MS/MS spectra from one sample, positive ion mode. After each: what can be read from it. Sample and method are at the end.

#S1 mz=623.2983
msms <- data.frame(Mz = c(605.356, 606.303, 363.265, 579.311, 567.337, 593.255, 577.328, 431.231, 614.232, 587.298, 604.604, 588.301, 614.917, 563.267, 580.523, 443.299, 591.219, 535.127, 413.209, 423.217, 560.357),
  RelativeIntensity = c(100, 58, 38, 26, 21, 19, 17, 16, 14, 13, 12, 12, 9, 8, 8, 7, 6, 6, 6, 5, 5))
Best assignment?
Tentative composition C30H48NaO12+. This scan alone may not settle the call. Observed at 11.6 min.

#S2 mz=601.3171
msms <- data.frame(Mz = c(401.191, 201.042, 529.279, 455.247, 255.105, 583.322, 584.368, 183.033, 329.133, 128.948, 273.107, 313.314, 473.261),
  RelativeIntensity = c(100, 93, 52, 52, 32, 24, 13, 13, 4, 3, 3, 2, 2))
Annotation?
Composition C30H49O12+; not identified further. This scan alone may not settle the call. Some main peaks are unassigned, so the spectrum may be mixed. Observed at 11.6 min.

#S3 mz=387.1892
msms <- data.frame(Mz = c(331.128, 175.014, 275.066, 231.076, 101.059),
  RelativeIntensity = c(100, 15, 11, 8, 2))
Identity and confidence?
Precursor loses C4H8 to 331.128. Candidate ion formulas, none certain: C19H32O6P+ (score 0.32, explains 100%). Observed at 11.3 min.

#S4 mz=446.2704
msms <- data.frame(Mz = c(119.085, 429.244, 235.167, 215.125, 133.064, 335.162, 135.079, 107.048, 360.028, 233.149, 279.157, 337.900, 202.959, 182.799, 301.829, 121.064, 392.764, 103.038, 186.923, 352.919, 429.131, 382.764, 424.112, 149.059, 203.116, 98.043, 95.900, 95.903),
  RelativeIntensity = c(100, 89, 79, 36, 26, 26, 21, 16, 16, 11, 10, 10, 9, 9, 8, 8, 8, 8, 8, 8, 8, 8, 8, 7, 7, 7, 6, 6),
  label = c("C9H11+", "C22H37O8+ (NH3 lost)", "C15H23O2+", "C11H19O4+", "C9H9O+", NA, "C9H11O+", "C7H7O+", NA, NA, NA, NA, NA, NA, NA, "C8H9O+", NA, "C4H7O3+", NA, NA, NA, NA, NA, "C9H9O2+", NA, NA, NA, NA))
What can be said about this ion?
Tentative composition C22H40NO8+. Observed at 11.7 min.
Structure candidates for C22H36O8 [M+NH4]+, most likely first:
- CC1(C)COC(=O)CCCCC(=O)OCC(C)(C)COC(=O)CCCCC(=O)OC1: 0.15
- 1,4,14,17-tetraoxacyclohexacosane-5,13,18,26-tetrone, O=C1CCCCCCCC(=O)OCCOC(=O)CCCCCCCC(=O)OCCO1: 0.05
- other: 0.80

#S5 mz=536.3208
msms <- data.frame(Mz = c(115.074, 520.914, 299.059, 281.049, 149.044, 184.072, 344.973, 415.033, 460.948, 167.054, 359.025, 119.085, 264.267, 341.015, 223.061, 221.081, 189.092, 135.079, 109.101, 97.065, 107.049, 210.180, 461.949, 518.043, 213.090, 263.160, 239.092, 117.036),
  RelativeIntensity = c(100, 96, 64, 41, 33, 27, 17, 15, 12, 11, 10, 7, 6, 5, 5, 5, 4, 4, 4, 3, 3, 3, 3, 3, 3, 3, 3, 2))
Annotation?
By mass alone: 149.044 C5H9O5+, 119.085 C9H11+, 115.074 C6H11O2+. Observed at 11.8 min.

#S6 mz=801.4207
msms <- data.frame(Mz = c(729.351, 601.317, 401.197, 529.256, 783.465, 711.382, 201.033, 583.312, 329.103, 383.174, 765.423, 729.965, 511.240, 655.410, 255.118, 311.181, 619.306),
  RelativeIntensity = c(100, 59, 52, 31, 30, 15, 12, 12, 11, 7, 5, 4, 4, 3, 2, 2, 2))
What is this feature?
Tentative composition C40H65O16+. This scan alone may not settle the call. Observed at 11.5 min.

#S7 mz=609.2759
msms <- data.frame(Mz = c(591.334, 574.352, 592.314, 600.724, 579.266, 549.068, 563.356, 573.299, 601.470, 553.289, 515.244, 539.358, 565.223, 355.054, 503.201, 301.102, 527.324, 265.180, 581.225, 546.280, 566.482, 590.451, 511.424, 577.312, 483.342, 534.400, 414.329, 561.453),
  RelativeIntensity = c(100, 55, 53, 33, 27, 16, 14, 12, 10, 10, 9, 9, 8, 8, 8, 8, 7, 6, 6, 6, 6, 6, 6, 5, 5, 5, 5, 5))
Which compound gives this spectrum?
Tentative composition C36H42NaO7+. Another ion of the same compound would help confirm this. Observed at 11.3 min.

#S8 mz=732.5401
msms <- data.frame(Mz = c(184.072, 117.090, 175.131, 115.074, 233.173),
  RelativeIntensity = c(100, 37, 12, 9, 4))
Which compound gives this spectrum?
Candidate ion formulas, none certain: C40H80NO6P2+ (score 0.55, explains 97%). If C40H80NO6P2+: fragments: 175.131 C9H19O3+, 117.090 C6H13O2+, 115.074 C6H11O2+. Observed at 11.5 min.

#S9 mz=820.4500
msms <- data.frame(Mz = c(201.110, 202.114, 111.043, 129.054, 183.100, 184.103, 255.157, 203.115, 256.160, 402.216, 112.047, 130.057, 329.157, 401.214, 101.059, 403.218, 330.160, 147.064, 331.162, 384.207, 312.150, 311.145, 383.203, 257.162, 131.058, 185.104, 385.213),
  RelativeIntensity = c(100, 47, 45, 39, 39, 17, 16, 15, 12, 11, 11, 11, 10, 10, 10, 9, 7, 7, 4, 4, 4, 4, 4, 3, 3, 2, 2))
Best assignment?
By mass alone: 147.064 C6H11O4+, 129.054 C6H9O3+, 111.043 C6H7O2+, 101.059 C5H9O2+. Observed at 11.4 min.

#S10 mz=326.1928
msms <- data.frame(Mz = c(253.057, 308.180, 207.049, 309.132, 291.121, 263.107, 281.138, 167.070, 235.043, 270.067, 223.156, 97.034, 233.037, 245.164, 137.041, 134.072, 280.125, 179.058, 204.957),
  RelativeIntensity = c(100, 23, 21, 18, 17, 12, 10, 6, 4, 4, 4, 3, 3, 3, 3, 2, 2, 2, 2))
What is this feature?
Tentative composition C17H28NO5+. This scan alone may not settle the call. Some main peaks are unassigned, so the spectrum may be mixed. Observed at 11.4 min.

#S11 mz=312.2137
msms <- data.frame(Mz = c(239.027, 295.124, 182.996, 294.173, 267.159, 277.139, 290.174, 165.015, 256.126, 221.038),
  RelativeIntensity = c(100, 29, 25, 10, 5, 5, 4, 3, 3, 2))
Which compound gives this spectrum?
Composition C17H30NO4+; not identified further. This scan alone may not settle the call. Some main peaks are unassigned, so the spectrum may be mixed. Observed at 11.3 min.

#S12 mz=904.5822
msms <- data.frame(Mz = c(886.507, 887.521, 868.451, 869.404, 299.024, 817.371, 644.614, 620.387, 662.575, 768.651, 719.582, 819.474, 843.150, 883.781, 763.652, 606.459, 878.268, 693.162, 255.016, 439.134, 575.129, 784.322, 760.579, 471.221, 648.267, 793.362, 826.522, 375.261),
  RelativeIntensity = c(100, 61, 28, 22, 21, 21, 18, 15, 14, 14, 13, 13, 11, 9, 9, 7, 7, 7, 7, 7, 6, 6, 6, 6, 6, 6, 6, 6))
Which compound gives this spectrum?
Tentative composition C47H87NO13P+. This scan alone may not settle the call. Some main peaks are unassigned, so the spectrum may be mixed. Observed at 11.4 min.

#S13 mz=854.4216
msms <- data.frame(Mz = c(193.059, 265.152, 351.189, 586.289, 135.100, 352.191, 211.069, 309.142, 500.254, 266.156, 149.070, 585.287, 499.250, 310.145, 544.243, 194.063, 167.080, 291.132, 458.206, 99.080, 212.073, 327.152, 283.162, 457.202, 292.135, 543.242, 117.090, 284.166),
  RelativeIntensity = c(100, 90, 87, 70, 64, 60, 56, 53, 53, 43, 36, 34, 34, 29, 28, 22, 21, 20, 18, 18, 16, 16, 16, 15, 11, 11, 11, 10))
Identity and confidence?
By mass alone: 167.080 C8H11N2O2+, 135.100 C6H15O3+, 117.090 C6H13O2+, 99.080 C6H11O+. Observed at 11.5 min.

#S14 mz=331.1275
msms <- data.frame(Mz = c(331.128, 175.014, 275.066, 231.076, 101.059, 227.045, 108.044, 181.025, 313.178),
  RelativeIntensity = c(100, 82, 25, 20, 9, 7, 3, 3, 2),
  label = c("C15H24O6P+ precursor", "C6H8O4P+", "C11H16O6P+ (C4H8 lost)", "C10H16O4P+", "C5H9O2+", "C10H12O4P+", NA, NA, NA))
Identity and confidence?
Tentative composition C15H24O6P+. Observed at 11.4 min.
Structure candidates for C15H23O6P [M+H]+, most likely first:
- CCCCOP(=O)(OCC1(CO)COC1)Oc1ccccc1 (in silico): 0.15
- other: 0.85

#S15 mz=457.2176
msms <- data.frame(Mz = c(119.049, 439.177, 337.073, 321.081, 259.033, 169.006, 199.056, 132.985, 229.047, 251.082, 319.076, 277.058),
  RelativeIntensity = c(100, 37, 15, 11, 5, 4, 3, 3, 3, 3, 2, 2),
  label = c("C8H7O+", NA, NA, NA, NA, NA, NA, NA, NA, NA, NA, NA))
Identity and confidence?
Tentative composition C26H33O7+. Another ion of the same compound would help confirm this. Observed at 11.4 min.

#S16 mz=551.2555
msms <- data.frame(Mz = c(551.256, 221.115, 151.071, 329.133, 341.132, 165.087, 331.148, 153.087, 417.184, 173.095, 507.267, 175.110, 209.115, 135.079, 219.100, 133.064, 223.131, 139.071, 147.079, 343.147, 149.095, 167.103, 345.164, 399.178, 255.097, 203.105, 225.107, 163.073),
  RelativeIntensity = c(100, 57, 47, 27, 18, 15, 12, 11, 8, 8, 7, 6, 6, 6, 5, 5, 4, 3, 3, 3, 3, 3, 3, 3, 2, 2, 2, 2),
  label = c("C30H40NaO8+ precursor", "C13H17O3+", "C7H12NaO2+", "C17H22NaO5+", "C18H22NaO5+", "C8H14NaO2+", "C17H24NaO5+", "C7H14NaO2+", "C21H30NaO7+", "C12H13O+", "C29H40NaO6+ (CO2 lost)", "C12H15O+", "C12H17O3+", "C9H11O+", "C13H15O3+", "C9H9O+", "C13H19O3+", "C6H12NaO2+", "C10H11O+", NA, "C10H13O+", "C8H16NaO2+", "C18H26NaO5+", "C23H27O6+", "C14H16NaO3+", NA, NA, NA))
Identity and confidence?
Tentative composition C30H40NaO8+. This scan alone may not settle the call. Observed at 11.3 min.

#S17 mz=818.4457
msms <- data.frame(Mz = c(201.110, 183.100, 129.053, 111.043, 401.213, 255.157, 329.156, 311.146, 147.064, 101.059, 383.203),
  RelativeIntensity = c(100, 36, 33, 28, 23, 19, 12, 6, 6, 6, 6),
  label = c("C10H17O4+", "C10H15O3+", "C6H9O3+", "C6H7O2+", "C20H33O8+", "C14H23O4+", "C16H25O7+", "C16H23O6+", "C6H11O4+", "C5H9O2+", "C20H31O7+"))
Which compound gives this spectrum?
C40H68NO16+; most likely C40H64O16 as [M+NH4]+. No structure assigned. Observed at 11.5 min.
Structure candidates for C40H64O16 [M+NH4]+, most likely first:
- O=C1CCCCC(=O)OCCCCOC(=O)CCCCC(=O)OCCCCOC(=O)CCCCC(=O)OCCCCOC(=O)CCCCC(=O)OCCCCO1: 0.36
- other: 0.64

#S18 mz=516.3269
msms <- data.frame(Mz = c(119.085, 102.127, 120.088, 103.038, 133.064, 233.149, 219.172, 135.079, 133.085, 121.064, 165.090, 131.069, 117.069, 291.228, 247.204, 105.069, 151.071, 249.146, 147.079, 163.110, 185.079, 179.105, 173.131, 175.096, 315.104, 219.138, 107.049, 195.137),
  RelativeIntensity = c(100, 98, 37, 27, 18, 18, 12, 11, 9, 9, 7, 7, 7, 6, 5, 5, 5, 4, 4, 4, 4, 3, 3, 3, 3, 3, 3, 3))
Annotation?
By mass alone: 165.090 C10H13O2+, 135.079 C9H11O+, 133.085 C6H13O3+, 131.069 C6H11O3+, 121.064 C8H9O+, 119.085 C9H11+, 117.069 C9H9+, 103.038 C4H7O3+, 102.127 C6H16N+. Observed at 11.8 min.

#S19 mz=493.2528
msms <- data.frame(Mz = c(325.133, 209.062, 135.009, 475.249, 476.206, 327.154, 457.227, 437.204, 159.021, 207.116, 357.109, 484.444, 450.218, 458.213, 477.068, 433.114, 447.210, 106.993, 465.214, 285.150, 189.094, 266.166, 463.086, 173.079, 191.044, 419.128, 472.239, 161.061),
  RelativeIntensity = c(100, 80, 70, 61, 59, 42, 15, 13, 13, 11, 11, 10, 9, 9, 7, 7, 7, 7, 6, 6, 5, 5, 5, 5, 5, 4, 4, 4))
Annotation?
Composition C30H37O6+; not identified further. This scan alone may not settle the call. Some main peaks are unassigned, so the spectrum may be mixed. Observed at 11.4 min.

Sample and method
Organism or sample type: Homo sapiens
Instrument: LTQ Orbitrap Velos
Preparation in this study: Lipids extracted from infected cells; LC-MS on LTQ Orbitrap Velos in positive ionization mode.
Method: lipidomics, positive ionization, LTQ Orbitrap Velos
Strain: 2B4
Treatment: icSARS-CoV delta ORF6 mutant infection
Time: 48 h post-infection
Dose: MOI 5
Material: cells
Dataset: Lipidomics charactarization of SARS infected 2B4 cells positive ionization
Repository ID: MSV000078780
